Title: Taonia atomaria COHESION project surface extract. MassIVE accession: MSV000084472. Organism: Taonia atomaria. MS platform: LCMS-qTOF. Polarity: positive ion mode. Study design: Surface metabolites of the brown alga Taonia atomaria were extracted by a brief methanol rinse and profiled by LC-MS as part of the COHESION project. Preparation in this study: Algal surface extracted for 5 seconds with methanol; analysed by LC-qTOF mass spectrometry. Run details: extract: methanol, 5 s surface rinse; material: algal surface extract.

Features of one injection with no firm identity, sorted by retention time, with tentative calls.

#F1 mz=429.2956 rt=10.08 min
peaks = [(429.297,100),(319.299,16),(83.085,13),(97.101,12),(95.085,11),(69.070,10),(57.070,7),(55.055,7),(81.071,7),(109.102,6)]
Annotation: Ion formula probably C25H42NaO4+. This ion alone may not settle the call. (p = 0.64).
Annotated peaks: 55.055 C4H7+; 57.070 C4H9+; 69.070 C5H9+; 81.071 C6H9+; 83.085 C6H11+; 95.085 C7H11+; 97.101 C7H13+; 109.102 C8H13+; 319.299 C22H39O+ (loss of C3H3NaO3); 429.297 C25H42NaO4+ precursor

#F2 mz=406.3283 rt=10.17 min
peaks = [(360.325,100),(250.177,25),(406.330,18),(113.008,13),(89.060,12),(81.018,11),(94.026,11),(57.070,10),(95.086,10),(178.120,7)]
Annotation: C25H44NO3+; most likely C25H43NO3 as [M+H]+. No structure assigned. (p = 0.81).
Ranked candidates for C25H43NO3 [M+H]+: 2-amino-3-(4-hexadecoxyphenyl)propanoic acid, CCCCCCCCCCCCCCCCOc1ccc(CC(N)C(=O)O)cc1 20%; 2-(1-methyl-4-octadecanoylpyrrol-2-yl)acetic acid, CCCCCCCCCCCCCCCCCC(=O)c1cc(CC(=O)O)n(C)c1 5%; something else 75%
Annotated peaks: 57.070 C4H9+; 95.086 C7H11+; 360.325 C24H42NO+ (loss of CH2O2); 406.330 C25H44NO3+ precursor

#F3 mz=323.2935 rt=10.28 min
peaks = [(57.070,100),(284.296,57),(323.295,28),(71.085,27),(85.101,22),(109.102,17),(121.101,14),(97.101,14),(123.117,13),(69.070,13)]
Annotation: Ion formula probably C21H39O2+. Possibly formed in the source. (p = 0.75).
Annotated peaks: 57.070 C4H9+; 69.070 C5H9+; 71.085 C5H11+; 85.101 C6H13+; 97.101 C7H13+; 109.102 C8H13+; 121.101 C9H13+; 123.117 C9H15+; 323.295 C21H39O2+ precursor

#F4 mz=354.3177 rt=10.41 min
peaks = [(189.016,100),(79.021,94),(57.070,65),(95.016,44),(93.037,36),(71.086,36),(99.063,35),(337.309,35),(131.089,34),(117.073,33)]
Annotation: Low-mass fragments fit 71.086 C5H11+, 57.070 C4H9+.

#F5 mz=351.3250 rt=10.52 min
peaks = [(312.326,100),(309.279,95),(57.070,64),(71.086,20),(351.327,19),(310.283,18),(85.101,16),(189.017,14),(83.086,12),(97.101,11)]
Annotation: Losses from the precursor: C3H6 to 309.279. Low-mass fragments fit 97.101 C7H13+, 85.101 C6H13+, 83.086 C6H11+, 71.086 C5H11+, 57.070 C4H9+.

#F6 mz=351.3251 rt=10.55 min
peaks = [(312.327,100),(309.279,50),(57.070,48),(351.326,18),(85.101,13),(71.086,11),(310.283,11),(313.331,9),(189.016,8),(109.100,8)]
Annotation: Low-mass fragments fit 109.100 C8H13+, 85.101 C6H13+, 71.086 C5H11+, 57.070 C4H9+.

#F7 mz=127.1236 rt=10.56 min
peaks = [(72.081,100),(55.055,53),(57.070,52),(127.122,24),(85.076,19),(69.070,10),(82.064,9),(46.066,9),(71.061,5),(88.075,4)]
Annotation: C7H15N2+; most likely C7H14N2 as [M+H]+. No structure assigned. (p = 0.90).
Annotated peaks: 46.066 C2H8N+ (loss of C5H7N); 55.055 C4H7+ (loss of C3H8N2); 57.070 C4H9+ (loss of C3H6N2); 69.070 C5H9+ (loss of C2H6N2); 71.061 C3H7N2+ (loss of C4H8); 72.081 C4H10N+ (loss of C3H5N); 82.064 C5H8N+ (loss of C2H7N); 85.076 C4H9N2+ (loss of C3H6); 127.122 C7H15N2+ precursor

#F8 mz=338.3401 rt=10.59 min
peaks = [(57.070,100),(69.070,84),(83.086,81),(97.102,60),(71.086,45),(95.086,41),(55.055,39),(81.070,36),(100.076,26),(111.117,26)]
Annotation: C22H44NO+; most likely C22H43NO as [M+H]+. No structure assigned. Class: Fatty Acyls. (p = 0.89).
Annotated peaks: 55.055 C4H7+; 57.070 C4H9+; 69.070 C5H9+; 71.086 C5H11+; 81.070 C6H9+; 83.086 C6H11+; 95.086 C7H11+; 97.102 C7H13+; 100.076 C5H10NO+; 111.117 C8H15+

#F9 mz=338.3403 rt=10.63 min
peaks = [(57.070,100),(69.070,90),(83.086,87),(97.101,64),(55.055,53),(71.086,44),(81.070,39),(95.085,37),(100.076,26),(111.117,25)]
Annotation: C22H44NO+; most likely C22H43NO as [M+H]+. No structure assigned. Class: Fatty Acyls. (p = 0.90).
Annotated peaks: 55.055 C4H7+; 57.070 C4H9+; 69.070 C5H9+; 71.086 C5H11+; 81.070 C6H9+; 83.086 C6H11+; 95.085 C7H11+; 97.101 C7H13+; 100.076 C5H10NO+; 111.117 C8H15+

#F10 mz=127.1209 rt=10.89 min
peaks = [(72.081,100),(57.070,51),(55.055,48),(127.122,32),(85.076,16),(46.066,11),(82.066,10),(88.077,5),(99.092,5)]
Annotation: Losses from the precursor: C3H6 to 85.076. Low-mass fragments fit 85.076 C4H9N2+, 46.066 C2H8N+.

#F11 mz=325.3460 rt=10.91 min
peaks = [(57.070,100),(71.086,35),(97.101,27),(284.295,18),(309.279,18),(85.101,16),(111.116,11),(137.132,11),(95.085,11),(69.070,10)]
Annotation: Low-mass fragments fit 111.116 C8H15+, 97.101 C7H13+, 95.085 C7H11+, 85.101 C6H13+, 71.086 C5H11+, 69.070 C5H9+, 57.070 C4H9+. Ranked ion formulas (unconfirmed): C22H45O+, score 0.47.

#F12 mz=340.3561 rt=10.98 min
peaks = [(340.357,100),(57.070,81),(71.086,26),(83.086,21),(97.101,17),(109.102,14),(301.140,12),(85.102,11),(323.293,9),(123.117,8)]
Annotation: Ion formula probably C22H46NO+. The call may need more than this one scan. (p = 0.72).
Annotated peaks: 57.070 C4H9+; 71.086 C5H11+; 83.086 C6H11+; 85.102 C6H13+; 97.101 C7H13+; 109.102 C8H13+; 123.117 C9H15+; 340.357 C22H46NO+ precursor

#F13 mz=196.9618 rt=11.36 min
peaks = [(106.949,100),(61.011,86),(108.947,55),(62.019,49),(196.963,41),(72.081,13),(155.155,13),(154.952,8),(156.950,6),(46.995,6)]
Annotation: Ion formula probably C5H10BrOS+. (p = 0.61).
Ranked candidates for C5H10BrOS [M]+: C[S+](C)CC(=O)CBr (in silico) 5%; CC(Br)C(=O)[S+](C)C (in silico) 4%; CC(=O)C(Br)[S+](C)C (in silico) 3%; something else 88%
Annotated peaks: 46.995 CH3S+ (loss of C4H7BrO); 61.011 C2H5S+ (loss of C3H5BrO); 106.949 C2H4Br+ (loss of C3H6OS); 154.952 C3H8BrS+ (loss of C2H2O); 196.963 C5H10BrOS+ precursor

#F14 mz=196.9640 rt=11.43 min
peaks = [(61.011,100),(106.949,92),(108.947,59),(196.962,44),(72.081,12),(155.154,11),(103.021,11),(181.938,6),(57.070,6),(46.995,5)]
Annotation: No confident match or formula.

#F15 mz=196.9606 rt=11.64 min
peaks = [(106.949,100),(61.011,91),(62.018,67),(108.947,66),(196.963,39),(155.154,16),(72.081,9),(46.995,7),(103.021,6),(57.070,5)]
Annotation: No annotation.

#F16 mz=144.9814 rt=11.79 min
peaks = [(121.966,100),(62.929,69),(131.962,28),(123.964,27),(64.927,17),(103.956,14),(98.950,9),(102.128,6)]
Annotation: Reads as inorganic or metal-containing ion. (p = 0.80)

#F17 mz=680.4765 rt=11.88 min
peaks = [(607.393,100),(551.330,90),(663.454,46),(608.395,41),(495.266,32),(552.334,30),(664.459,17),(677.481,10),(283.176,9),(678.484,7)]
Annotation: Likely Tris(2,4-di-tert-butylphenyl)phosphate, CC(C)(C)c1ccc(OP(=O)(Oc2ccc(C(C)(C)C)cc2C(C)(C)C)Oc2ccc(C(C)(C)C)cc2C(C)(C)C)c(C(C)(C)C)c1 (C42H63O4P, [M+NH4]+). Class: Organic phosphoric acids and derivatives. (p = 0.78).
Ranked candidates for C42H63O4P [M+NH4]+: Tris(2,4-di-tert-butylphenyl)phosphate, CC(C)(C)c1ccc(OP(=O)(Oc2ccc(C(C)(C)C)cc2C(C)(C)C)Oc2ccc(C(C)(C)C)cc2C(C)(C)C)c(C(C)(C)C)c1 78%; something else 22%
Annotated peaks: 495.266 C30H40O4P+ (loss of C12H27N); 551.330 C34H48O4P+ (loss of C8H19N); 607.393 C38H56O4P+ (loss of C4H11N); 663.454 C42H64O4P+ (loss of NH3)

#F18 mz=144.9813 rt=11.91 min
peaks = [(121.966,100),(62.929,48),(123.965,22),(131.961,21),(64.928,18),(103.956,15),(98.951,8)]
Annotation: Reads as inorganic or metal-containing ion. (p = 0.80)

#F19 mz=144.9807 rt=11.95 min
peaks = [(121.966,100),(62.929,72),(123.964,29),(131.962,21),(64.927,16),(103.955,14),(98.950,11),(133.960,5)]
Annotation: Reads as inorganic or metal-containing ion. (p = 0.80)

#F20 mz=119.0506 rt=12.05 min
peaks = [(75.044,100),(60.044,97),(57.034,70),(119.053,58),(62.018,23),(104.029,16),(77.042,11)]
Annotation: Losses from the precursor: C2H2O to 77.042.

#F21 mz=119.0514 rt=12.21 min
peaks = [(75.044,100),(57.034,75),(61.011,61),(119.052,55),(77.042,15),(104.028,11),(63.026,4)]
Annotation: Ion formula C5H11OS+; adduct and structure open. Class: Organooxygen compounds. (p = 0.98).
Annotated peaks: 57.034 C3H5O+ (loss of C2H6S); 61.011 C2H5S+ (loss of C3H6O); 63.026 C2H7S+ (loss of C3H4O); 77.042 C3H9S+ (loss of C2H2O); 119.052 C5H11OS+ precursor

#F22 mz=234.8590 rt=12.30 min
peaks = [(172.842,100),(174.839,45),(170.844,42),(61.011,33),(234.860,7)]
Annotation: Reads as inorganic or metal-containing ion. (p = 0.80)

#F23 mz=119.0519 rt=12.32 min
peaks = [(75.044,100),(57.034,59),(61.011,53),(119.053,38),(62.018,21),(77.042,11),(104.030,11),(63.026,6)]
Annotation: Ion formula C5H11OS+; adduct and structure open. Class: Organooxygen compounds. (p = 0.98).
Annotated peaks: 57.034 C3H5O+ (loss of C2H6S); 61.011 C2H5S+ (loss of C3H6O); 63.026 C2H7S+ (loss of C3H4O); 77.042 C3H9S+ (loss of C2H2O); 119.053 C5H11OS+ precursor

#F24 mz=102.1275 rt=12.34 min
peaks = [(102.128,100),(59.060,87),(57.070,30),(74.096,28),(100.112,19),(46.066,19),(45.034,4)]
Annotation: C6H16N+; most likely C6H15N as [M+H]+. No structure assigned.

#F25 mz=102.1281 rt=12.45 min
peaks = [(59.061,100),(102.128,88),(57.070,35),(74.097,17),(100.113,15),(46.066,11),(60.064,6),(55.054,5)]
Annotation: Losses from the precursor: C2H4 to 74.097, C2H7N to 57.070, C4H8 to 46.066. Low-mass fragments fit 100.113 C6H14N+, 74.097 C4H12N+, 57.070 C4H9+, 46.066 C2H8N+.

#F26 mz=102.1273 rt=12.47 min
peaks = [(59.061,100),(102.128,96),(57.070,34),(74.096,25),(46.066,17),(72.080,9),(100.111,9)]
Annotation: C6H16N+; most likely C6H15N as [M+H]+. No structure assigned.

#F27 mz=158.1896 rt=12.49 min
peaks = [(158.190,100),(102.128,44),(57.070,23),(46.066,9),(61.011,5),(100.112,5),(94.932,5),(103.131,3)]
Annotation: C10H24N+; most likely C10H23N as [M+H]+. No structure assigned. Class: Organonitrogen compounds. (p = 0.89).
Ranked candidates for C10H23N [M+H]+: N-butyl-N-ethylbutan-1-amine, CCCCN(CC)CCCC 8%; N,N-dipropylbutan-1-amine, CCCCN(CCC)CCC 6%; something else 86%
Annotated peaks: 46.066 C2H8N+ (loss of C8H16); 57.070 C4H9+ (loss of C6H15N); 100.112 C6H14N+ (loss of C4H10); 102.128 C6H16N+ (loss of C4H8); 158.190 C10H24N+ precursor

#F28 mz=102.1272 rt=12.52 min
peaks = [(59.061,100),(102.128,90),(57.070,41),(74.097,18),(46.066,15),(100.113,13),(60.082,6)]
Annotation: C6H16N+; most likely C6H15N as [M+H]+. No structure assigned.

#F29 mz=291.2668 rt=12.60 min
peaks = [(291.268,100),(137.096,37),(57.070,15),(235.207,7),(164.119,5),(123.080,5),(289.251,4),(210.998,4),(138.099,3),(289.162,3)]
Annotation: Ion formula probably C20H35O+. This scan alone may not settle the call. (p = 0.76).
Annotated peaks: 57.070 C4H9+; 123.080 C8H11O+ (loss of C12H24); 137.096 C9H13O+ (loss of C11H22); 164.119 C11H16O+•; 235.207 C16H27O+ (loss of C4H8); 291.268 C20H35O+ precursor

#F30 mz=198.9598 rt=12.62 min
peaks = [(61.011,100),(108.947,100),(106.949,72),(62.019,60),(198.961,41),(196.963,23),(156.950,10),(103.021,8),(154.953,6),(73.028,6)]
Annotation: Losses from the precursor: C2H2O to 156.950.

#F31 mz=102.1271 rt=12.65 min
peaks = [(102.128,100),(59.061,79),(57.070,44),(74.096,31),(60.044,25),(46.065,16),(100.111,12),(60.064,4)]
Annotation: C6H16N+; most likely C6H15N as [M+H]+. No structure assigned.

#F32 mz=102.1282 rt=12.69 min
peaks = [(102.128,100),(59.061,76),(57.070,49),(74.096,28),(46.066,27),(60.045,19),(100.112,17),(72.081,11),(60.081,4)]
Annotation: Losses from the precursor: C2H7N to 57.070, C4H8 to 46.066. Low-mass fragments fit 100.112 C6H14N+, 74.096 C4H12N+, 72.081 C4H10N+, 60.081 C3H10N+, 57.070 C4H9+, 46.066 C2H8N+.

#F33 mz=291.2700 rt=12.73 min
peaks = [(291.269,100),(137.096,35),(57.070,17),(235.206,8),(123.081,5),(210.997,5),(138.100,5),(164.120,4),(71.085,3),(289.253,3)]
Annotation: Low-mass fragments fit 123.081 C8H11O+, 71.085 C5H11+, 57.070 C4H9+.

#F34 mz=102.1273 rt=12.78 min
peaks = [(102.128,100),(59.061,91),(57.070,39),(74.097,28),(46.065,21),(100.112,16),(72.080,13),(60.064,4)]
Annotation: C6H16N+; most likely C6H15N as [M+H]+. No structure assigned.
